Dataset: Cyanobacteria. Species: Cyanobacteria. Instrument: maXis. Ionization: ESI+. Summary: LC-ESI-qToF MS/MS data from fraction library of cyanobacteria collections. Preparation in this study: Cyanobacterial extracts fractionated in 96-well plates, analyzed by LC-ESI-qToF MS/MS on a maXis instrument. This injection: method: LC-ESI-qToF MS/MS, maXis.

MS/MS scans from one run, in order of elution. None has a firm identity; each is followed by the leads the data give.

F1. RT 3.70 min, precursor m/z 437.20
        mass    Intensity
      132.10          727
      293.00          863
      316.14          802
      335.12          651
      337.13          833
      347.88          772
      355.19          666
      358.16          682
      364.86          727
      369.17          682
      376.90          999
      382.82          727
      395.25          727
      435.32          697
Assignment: Ion formula probably C24H30NaO6+. This ion alone may not settle the call.

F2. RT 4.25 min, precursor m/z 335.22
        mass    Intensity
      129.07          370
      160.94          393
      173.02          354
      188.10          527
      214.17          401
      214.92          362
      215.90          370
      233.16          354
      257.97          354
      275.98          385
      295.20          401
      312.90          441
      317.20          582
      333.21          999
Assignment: Ion formula probably C20H31O4+. This scan alone may not settle the call.

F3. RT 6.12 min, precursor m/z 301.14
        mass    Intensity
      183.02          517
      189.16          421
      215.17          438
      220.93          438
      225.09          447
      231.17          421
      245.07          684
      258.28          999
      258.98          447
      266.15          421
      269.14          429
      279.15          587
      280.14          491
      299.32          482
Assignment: Ion formula probably C16H22NaO4+. This ion alone may not settle the call.

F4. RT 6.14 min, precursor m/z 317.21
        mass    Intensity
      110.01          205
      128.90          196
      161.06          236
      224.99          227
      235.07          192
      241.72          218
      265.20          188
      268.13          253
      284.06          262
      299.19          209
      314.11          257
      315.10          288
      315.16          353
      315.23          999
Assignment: Ion formula probably C20H29O3+. This scan alone may not settle the call.

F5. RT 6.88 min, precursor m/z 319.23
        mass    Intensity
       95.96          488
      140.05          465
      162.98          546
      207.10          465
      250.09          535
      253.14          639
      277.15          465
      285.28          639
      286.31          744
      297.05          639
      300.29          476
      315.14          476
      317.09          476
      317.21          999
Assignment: Ion formula probably C20H31O3+. This scan alone may not settle the call.

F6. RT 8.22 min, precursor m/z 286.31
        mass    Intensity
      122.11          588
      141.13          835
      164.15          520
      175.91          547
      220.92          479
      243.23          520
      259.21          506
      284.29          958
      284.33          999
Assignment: Ion formula probably C18H40NO+. This scan alone may not settle the call.

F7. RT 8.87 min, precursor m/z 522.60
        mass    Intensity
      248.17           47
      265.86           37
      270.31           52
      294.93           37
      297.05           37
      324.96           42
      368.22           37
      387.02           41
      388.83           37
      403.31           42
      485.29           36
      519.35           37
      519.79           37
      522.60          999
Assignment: Ion formula probably C36H76N+. This scan alone may not settle the call.

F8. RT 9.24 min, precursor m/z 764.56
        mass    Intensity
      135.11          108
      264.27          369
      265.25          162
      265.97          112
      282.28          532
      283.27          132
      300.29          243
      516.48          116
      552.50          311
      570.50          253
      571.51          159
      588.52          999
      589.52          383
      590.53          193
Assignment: A weak lead: HexCer 38:5;O3, C44H77NO9, [M+H]+.
